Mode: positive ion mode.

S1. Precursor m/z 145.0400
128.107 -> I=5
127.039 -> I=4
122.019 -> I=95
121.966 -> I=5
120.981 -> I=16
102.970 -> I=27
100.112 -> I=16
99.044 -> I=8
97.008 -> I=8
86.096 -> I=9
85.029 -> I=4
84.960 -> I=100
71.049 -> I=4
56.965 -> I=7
Formula: undetermined. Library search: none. Retention time: 0.7 min.

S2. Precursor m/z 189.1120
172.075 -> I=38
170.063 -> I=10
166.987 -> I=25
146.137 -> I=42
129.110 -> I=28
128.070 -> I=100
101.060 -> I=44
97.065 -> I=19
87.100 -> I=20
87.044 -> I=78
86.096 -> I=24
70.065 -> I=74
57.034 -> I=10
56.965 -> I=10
By mass alone: 97.065 C6H9O+, 87.044 C4H7O2+, 86.096 C5H12N+, 70.065 C4H8N+, 57.034 C3H5O+. Commonly read as 86.096 (leucine or isoleucine immonium), 70.065 (proline immonium), though other structures fit. Formula: undetermined. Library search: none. Retention time: 0.7 min.

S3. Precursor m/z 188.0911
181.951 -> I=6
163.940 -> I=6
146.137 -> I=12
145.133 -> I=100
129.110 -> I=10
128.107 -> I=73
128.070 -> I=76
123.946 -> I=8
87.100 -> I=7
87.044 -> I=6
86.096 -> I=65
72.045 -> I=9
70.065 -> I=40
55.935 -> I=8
Neutral losses: C2H4O2 to 128.070. Peaks explained: 128.070 C6H10NO2+, 86.096 C5H12N+. Ion C8H14NO4+, likely [M+H]+ of C8H13NO4; structure open. Likely class: Carboxylic acids and derivatives. Retention time: 0.7 min.

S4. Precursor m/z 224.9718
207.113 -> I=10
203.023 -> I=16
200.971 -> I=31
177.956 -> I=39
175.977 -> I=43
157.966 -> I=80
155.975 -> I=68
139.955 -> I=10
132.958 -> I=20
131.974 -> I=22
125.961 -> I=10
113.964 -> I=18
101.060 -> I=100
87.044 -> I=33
Formula: undetermined. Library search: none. Retention time: 0.7 min.

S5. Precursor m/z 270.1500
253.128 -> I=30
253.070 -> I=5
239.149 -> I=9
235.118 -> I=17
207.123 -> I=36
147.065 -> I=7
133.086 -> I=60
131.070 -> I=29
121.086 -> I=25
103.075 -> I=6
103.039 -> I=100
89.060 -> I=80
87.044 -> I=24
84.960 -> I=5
By mass alone: 121.086 C5H13O3+, 103.075 C5H11O2+, 89.060 C4H9O2+, 87.044 C4H7O2+. Commonly read as 89.060 (polyethylene glycol unit), though other structures fit. Formula: undetermined. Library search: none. Retention time: 0.8 min.

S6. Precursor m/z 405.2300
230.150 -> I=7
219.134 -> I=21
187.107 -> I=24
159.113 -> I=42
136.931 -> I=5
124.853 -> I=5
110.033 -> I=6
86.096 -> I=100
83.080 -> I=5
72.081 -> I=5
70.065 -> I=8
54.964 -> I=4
By mass alone: 86.096 C5H12N+, 72.081 C4H10N+, 70.065 C4H8N+. Commonly read as 86.096 (leucine or isoleucine immonium), though other structures fit. Formula: undetermined. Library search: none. Retention time: 0.9 min.

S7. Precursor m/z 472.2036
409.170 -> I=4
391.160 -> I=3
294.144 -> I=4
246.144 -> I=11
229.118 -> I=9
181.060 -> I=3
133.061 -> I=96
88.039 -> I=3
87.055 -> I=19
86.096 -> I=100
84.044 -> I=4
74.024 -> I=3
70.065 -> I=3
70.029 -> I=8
Ion formula probably C19H30N5O9+. Retention time: 0.9 min.
Possible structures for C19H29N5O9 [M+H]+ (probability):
- 0.15 CC(C)CC(NC(=O)C(CC(=O)O)NC(=O)C1CCC(=O)N1)C(=O)NC(CC(N)=O)C(=O)O (in silico)
- 0.85 none of these

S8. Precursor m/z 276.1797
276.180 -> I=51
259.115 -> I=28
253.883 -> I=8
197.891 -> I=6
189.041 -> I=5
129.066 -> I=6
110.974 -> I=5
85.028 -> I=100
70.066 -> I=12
Ion formula C13H26NO5+; adduct and structure open. This scan alone may not settle the call. Retention time: 0.9 min.

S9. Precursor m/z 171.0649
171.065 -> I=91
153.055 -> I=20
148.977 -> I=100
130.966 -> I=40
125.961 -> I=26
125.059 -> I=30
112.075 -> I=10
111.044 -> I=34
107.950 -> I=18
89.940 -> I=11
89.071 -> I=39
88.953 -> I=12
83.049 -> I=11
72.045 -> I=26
Neutral losses: H2O to 153.055, CH2O2 to 125.059, C2H4O2 to 111.044. Main product ions: 153.055 C8H9O3+, 125.059 C7H9O2+, 111.044 C6H7O2+. Ion formula probably C8H11O4+. Much of the strong signal is not assigned to this ion. Retention time: 1.0 min.

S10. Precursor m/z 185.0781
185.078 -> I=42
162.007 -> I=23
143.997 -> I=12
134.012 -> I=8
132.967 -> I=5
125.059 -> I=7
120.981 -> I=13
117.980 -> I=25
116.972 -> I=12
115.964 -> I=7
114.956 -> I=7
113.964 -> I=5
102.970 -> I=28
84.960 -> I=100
Likely inorganic or metal-containing ion. Retention time: 1.0 min.

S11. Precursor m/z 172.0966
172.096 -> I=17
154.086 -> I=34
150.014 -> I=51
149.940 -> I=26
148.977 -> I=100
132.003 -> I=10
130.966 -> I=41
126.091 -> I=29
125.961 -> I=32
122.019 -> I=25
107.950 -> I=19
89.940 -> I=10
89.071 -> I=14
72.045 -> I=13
Neutral losses: H2O to 154.086, CH2O2 to 126.091. Main product ions: 154.086 C8H12NO2+, 126.091 C7H12NO+, 72.045 C3H6NO+. Ion C8H14NO3+, likely [M+H]+ of C8H13NO3; structure open. Much of the strong signal is not assigned to this ion. Retention time: 1.1 min.

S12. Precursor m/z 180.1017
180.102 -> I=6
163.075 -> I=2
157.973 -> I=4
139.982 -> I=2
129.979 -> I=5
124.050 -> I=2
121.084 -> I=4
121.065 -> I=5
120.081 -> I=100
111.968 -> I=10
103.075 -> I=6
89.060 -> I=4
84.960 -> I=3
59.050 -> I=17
Neutral losses: C2H4O2 to 120.081. Peaks explained: 121.065 C8H9O+, 120.081 C8H10N+, 103.075 C5H11O2+, 59.050 C3H7O+. [M+H]+ of C10H13NO2, probably Methyl l-phenylalaninate, COC(=O)C(N)Cc1ccccc1. Likely class: Carboxylic acids and derivatives. Retention time: 1.2 min.
Possible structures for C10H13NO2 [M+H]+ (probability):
- 0.87 Methyl l-phenylalaninate, COC(=O)C(N)Cc1ccccc1
- 0.13 none of these

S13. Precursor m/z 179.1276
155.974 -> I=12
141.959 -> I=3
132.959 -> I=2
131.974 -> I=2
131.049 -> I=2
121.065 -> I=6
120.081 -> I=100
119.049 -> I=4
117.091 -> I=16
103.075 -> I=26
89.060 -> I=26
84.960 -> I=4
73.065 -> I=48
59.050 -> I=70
By mass alone: 120.081 C8H10N+, 103.075 C5H11O2+, 89.060 C4H9O2+, 73.065 C4H9O+, 59.050 C3H7O+. Commonly read as 120.081 (phenylalanine immonium), 89.060 (polyethylene glycol unit), though other structures fit. Formula: undetermined. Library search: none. Retention time: 1.2 min.

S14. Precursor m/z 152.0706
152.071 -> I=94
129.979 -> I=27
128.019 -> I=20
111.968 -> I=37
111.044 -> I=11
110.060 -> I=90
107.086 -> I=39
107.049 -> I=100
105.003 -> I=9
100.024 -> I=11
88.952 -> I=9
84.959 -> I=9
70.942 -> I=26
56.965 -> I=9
Neutral losses: C2H2O to 110.060, CH3NO to 107.049. Ion C8H10NO2+, likely [M+H]+ of C8H9NO2; structure open. Retention time: 1.3 min.
Possible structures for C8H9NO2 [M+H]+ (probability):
- 0.28 Acetaminophen, CC(=O)Nc1ccc(O)cc1
- 0.04 3-Acetamidophenol, CC(=O)Nc1cccc(O)c1
- 0.68 none of these

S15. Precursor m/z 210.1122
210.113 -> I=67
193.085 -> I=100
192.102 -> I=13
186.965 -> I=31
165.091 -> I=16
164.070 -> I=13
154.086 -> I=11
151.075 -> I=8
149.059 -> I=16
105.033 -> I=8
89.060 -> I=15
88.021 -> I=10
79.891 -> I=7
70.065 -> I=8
Neutral losses: NH3 to 193.085, H2O to 192.102, CH3NO to 165.091, C2H6O to 164.070. Assigned ions: 193.085 C11H13O3+, 165.091 C10H13O2+. Ion C11H16NO3+, likely [M+NH4]+ of C11H12O3; structure open. Retention time: 1.4 min.

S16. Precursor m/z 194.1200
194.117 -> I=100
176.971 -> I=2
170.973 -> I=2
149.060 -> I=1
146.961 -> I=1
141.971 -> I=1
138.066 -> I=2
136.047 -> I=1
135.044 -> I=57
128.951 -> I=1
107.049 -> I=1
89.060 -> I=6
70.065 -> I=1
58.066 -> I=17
Fragment formulas: 135.044 C8H7O2+, 58.066 C3H8N+. Ion C11H16NO2+, likely [M+H]+ of C11H15NO2; structure open. Retention time: 1.5 min.
Possible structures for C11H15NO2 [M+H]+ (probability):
- 0.20 Butyl 4-aminobenzoate, CCCCOC(=O)c1ccc(N)cc1
- 0.04 pentyl pyridine-4-carboxylate, CCCCCOC(=O)c1ccncc1
- 0.76 none of these

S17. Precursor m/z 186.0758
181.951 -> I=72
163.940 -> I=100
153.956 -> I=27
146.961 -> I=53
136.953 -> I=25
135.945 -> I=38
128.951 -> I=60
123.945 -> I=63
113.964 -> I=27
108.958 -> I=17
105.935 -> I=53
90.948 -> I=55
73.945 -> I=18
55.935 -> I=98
Likely inorganic or metal-containing ion. Retention time: 1.6 min.

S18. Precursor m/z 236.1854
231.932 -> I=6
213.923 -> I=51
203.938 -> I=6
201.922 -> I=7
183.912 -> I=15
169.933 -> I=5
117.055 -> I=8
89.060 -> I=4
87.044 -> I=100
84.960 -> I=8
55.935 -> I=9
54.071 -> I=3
Peaks explained: 117.055 C5H9O3+, 87.044 C4H7O2+. Ion C11H26NO4+, likely [M+NH4]+ of C11H22O4; structure open. Likely class: Carboxylic acids and derivatives. Retention time: 1.7 min.
Possible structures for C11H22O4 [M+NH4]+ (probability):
- 0.16 2-(2-pentoxyethoxy)ethyl acetate, CCCCCOCCOCCOC(C)=O
- 0.09 2-[2-(2-methylbutoxy)ethoxy]ethyl acetate, CCC(C)COCCOCCOC(C)=O
- 0.03 2-[2-(3-methylbutoxy)ethoxy]ethyl acetate, CC(=O)OCCOCCOCCC(C)C
- 0.72 none of these

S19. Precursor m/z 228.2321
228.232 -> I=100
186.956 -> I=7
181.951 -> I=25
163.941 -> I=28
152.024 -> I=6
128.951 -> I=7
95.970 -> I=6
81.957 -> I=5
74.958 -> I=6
Likely inorganic or metal-containing ion. Retention time: 1.8 min.

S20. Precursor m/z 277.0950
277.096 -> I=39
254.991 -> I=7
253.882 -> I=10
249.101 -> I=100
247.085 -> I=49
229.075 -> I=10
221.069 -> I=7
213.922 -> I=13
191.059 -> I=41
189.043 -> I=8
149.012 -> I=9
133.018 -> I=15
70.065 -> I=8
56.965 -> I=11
Likely calcium adduct ion: CaC10H21O6+. Retention time: 1.9 min.

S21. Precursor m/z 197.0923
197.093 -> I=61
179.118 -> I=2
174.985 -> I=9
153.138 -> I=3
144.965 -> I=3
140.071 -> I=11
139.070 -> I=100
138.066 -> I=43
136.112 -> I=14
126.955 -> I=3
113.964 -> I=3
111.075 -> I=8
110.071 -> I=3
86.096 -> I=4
By mass alone: 138.066 C6H8N3O+. Formula: undetermined. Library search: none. Retention time: 1.9 min.

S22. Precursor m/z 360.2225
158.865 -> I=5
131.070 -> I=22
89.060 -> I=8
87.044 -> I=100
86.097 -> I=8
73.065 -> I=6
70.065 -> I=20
By mass alone: 131.070 C6H11O3+, 89.060 C4H9O2+, 87.044 C4H7O2+, 86.097 C5H12N+, 70.065 C4H8N+. Commonly read as 70.065 (proline immonium), though other structures fit. Formula: undetermined. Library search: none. Retention time: 2.1 min.

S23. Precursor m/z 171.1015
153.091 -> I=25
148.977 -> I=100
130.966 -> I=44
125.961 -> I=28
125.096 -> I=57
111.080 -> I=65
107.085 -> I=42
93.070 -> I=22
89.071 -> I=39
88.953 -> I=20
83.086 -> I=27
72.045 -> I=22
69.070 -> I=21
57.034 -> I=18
Neutral losses: H2O to 153.091, CH2O2 to 125.096, C2H4O2 to 111.080, CH2O2 + H2O to 107.085. Ion C9H15O3+, likely [M+H]+ of C9H14O3; structure open. Retention time: 2.2 min.

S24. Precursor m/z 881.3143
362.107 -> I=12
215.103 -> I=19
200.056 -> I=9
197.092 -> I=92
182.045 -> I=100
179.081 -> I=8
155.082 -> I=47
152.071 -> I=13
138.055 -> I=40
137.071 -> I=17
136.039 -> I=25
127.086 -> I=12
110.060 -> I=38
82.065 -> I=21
By mass alone: 155.082 C7H11N2O2+, 152.071 C8H10NO2+, 82.065 C5H8N+. Formula: undetermined. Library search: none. Retention time: 2.3 min.

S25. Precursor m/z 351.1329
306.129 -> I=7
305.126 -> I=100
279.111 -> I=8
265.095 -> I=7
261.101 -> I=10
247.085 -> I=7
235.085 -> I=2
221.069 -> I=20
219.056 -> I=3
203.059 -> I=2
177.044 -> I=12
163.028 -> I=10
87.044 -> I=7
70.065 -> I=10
By mass alone: 87.044 C4H7O2+, 70.065 C4H8N+. Formula: undetermined. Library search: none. Retention time: 2.3 min.

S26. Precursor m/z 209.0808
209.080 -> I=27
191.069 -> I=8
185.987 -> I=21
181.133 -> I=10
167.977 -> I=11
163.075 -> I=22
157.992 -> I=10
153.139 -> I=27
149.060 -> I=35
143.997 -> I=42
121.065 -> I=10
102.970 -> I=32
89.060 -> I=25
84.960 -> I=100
Neutral losses: CH2O2 to 163.075, C2H4O2 to 149.060. Peaks explained: 163.075 C10H11O2+, 149.060 C9H9O2+, 121.065 C8H9O+, 89.060 C4H9O2+. Ion formula probably C11H13O4+. Much of the strong signal is not assigned to this ion. Retention time: 2.4 min.

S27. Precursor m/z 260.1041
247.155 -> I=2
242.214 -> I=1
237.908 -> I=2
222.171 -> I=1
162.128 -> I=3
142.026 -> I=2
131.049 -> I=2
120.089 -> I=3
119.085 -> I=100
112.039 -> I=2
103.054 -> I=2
Neutral losses: C2H8NO4P to 119.085. By mass alone: 119.085 C9H11+. Formula candidates: C11H19NO4P+, score 0.69. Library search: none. Retention time: 2.4 min.

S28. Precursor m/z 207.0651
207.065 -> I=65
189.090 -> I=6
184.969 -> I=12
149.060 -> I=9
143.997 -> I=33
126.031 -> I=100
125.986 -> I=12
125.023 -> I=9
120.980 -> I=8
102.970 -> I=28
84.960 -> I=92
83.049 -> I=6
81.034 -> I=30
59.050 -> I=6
Likely calcium adduct ion: CaC5H15N2O4+. This scan alone may not settle the call. Retention time: 2.4 min.

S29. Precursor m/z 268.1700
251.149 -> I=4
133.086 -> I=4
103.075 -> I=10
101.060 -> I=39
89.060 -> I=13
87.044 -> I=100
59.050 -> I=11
By mass alone: 89.060 C4H9O2+, 59.050 C3H7O+. Formula: undetermined. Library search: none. Retention time: 2.5 min.

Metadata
Organism or sample type: Homo sapiens
Mass spectrometer: Q Exactive
Preparation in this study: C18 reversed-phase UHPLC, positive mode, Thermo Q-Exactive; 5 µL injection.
Time: 12:00
Method: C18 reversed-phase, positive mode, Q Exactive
Data set: SEED - - part 1 Jan 2018
Repository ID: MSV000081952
